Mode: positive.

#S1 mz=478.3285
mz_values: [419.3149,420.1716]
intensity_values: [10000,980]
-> Ion formula probably C24H49NO6P+. tR 443 s.

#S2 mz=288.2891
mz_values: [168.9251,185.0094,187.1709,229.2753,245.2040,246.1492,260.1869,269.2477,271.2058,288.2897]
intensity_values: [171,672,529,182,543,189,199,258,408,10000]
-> Ion formula probably C17H38NO2+. tR 454 s.

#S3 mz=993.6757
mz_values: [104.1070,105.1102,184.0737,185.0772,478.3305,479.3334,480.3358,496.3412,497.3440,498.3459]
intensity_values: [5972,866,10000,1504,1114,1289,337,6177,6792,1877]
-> Ion formula probably C48H101N2O14P2+. What was isolated is the M+2 isotope of that ion. tR 444 s.

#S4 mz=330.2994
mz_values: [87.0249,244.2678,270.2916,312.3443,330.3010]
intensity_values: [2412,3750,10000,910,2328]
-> Ion formula probably C19H40NO3+. This scan alone may not settle the call. tR 520 s.

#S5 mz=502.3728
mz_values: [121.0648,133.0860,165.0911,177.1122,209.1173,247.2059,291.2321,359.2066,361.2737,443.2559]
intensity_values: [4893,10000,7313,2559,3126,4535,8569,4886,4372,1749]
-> [M+NH4]+ of C27H48O7; a weak lead is CCCCCCCCCc1ccc(OCCOCCOCCOCCOCCOCCO)cc1 or something close to it. Likely class: Benzene and substituted derivatives. tR 396 s.
Ranked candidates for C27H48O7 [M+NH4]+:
- 0.37 CCCCCCCCCc1ccc(OCCOCCOCCOCCOCCOCCO)cc1
- 0.29 CCCCCCC(C)(C)c1ccc(OCCOCCOCCOCCOCCOCCO)cc1
- 0.04 CCC(C)CCC(CC)c1ccc(OCCOCCOCCOCCOCCOCCO)cc1
- 0.30 something else

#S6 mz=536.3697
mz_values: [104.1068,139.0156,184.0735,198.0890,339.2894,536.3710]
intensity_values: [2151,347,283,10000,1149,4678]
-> Likely the lipid LPC 19:1 or its isomer PC O-19:1 (C27H54NO7P, [M+H]+). tR 519 s.

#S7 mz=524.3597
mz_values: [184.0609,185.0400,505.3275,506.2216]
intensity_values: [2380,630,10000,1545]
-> Ion formula probably C26H53NO7P+. What was isolated is the M+2 isotope of that ion. tR 457 s.

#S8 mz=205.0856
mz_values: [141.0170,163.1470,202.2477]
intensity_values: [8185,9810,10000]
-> Ion formula probably C12H13O3+. tR 472 s.

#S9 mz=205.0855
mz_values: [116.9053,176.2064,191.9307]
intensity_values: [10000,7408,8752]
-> Ion formula probably C12H13O3+. tR 450 s.

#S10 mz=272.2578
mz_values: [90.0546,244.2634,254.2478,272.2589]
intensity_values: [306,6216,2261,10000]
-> Precursor loses H2O to 254.2478, CO to 244.2634. Main product ions: 254.2478 C16H32NO+, 244.2634 C15H34NO+. Likely formula C16H33NO2 ([M+H]+, ion C16H34NO2+). tR 418 s.

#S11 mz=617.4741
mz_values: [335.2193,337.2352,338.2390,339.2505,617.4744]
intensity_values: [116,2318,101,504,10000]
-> Main product ions: 339.2505 C18H36NaO4+, 337.2352 C18H34NaO4+, 335.2193 C18H32NaO4+. Ion formula probably C36H66NaO6+. tR 495 s.

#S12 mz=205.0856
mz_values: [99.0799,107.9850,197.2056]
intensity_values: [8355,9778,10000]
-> Ion formula C12H13O3+; adduct and structure open. This scan alone may not settle the call. tR 493 s.

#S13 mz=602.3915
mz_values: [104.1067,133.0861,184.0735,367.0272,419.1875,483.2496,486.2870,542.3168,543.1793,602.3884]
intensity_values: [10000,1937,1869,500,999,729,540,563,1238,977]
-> Small ions: 133.0861 C6H13O3+, 104.1067 C5H14NO+. Often a marker: 133.0861 (polyethylene glycol unit), 104.1067 (choline); isomers are possible. No confident formula. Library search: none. tR 397 s.

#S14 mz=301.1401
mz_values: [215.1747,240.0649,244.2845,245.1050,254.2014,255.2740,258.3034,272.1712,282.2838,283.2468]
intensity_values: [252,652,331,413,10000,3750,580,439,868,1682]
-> Ion formula C16H22NaO4+; adduct and structure open. This scan alone may not settle the call. Much of the strong signal is not assigned to this ion. tR 441 s.

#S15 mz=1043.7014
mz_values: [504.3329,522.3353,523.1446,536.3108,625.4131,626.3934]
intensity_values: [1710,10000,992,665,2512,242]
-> Ion formula C52H105N2O14P2+; adduct and structure open. This scan alone may not settle the call. Much of the strong signal is not assigned to this ion. tR 458 s.

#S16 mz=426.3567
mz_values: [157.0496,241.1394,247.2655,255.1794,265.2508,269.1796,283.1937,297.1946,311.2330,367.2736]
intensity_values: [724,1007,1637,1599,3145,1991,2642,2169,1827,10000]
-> Ion formula C25H48NO4+; adduct and structure open. This scan alone may not settle the call. tR 440 s.

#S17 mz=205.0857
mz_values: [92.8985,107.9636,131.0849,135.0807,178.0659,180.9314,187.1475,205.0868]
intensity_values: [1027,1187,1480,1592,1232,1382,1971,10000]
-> Precursor loses C2H2O3 to 131.0849. Ion formula probably C12H13O3+. This scan alone may not settle the call. tR 420 s.

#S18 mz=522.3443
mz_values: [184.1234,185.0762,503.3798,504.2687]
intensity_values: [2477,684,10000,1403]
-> Ion formula probably C26H51NO7P+. What was isolated is the M+2 isotope of that ion. tR 404 s.

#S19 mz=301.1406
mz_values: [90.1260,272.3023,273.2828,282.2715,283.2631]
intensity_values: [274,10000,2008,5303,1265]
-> Ion formula C16H22NaO4+; adduct and structure open. Another ion of the same compound would help confirm this. Much of the strong signal is not assigned to this ion. tR 510 s.

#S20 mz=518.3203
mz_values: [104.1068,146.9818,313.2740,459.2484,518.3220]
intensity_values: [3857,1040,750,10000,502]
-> Precursor loses C3H9N to 459.2484. Likely the lipid LPC 16:0 (C24H50NO7P, [M+Na]+). tR 445 s.

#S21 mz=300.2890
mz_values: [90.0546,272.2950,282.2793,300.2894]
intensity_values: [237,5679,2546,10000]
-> Precursor loses H2O to 282.2793, CO to 272.2950. Assigned ions: 282.2793 C18H36NO+, 272.2950 C17H38NO+, 90.0546 C3H8NO2+. Likely formula C18H37NO2 ([M+H]+, ion C18H38NO2+). tR 513 s.

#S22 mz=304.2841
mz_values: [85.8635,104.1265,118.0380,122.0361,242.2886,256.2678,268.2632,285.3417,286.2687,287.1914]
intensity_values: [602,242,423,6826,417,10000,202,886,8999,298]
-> Ion formula probably C17H38NO3+. Much of the strong signal is not assigned to this ion. tR 390 s.

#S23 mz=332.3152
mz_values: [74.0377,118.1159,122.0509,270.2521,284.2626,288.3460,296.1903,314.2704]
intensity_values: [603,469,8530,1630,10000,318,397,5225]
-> Ion formula probably C19H42NO3+. This scan alone may not settle the call. Much of the strong signal is not assigned to this ion. tR 428 s.

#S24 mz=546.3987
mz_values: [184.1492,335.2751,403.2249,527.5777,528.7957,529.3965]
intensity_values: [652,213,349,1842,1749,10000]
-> Ion formula C29H56NO8+; adduct and structure open. This scan alone may not settle the call. tR 392 s.

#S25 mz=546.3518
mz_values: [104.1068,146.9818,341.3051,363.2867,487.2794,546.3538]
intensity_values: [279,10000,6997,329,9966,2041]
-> Precursor loses C3H9N to 487.2794. Fragment formulas: 487.2794 C23H45NaO7P+, 146.9818 C2H5NaO4P+. Likely the lipid LPC 18:0 (C26H54NO7P, [M+Na]+). tR 514 s.

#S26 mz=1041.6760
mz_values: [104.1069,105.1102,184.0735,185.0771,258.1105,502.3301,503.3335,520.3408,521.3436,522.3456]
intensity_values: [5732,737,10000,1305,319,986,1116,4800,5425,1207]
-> Ion formula probably C52H101N2O14P2+. What was isolated is the M+2 isotope of that ion. tR 407 s.

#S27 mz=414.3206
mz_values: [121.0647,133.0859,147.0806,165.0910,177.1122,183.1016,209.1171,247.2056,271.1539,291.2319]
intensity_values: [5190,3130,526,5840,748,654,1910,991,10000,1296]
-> Likely formula C23H40O5 ([M+NH4]+, ion C23H44NO5+). tR 412 s.
Ranked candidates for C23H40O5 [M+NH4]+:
- 0.30 CCCCCCC(C)(C)c1ccc(OCCOCCOCCOCCO)cc1
- 0.70 something else

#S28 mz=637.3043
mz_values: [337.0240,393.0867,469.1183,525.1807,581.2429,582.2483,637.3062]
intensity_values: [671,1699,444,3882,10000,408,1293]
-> Precursor loses C4H8 to 581.2429. Formula candidates: C28H46N4NaO11+, score 0.09. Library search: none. tR 465 s.

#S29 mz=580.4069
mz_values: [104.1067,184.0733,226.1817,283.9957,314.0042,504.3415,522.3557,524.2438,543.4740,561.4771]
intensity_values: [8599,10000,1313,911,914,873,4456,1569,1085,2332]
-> Peaks explained: 522.3557 C26H53NO7P+, 184.0733 C5H15NO4P+, 104.1067 C5H14NO+. Ion formula probably C28H59N3O7P+. tR 458 s.

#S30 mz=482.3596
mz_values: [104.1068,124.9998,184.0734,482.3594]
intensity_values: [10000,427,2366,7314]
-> Likely the lipid LPC O-16:0 (C24H52NO6P, [M+H]+). tR 483 s.

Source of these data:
Organism or sample type: Homo sapiens
Study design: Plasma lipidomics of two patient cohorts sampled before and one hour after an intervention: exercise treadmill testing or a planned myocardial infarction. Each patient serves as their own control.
This injection: material: plasma; method: LC-MS positive mode, Orbitrap Velos, CSH column; extract: modified Folch chloroform/methanol
Data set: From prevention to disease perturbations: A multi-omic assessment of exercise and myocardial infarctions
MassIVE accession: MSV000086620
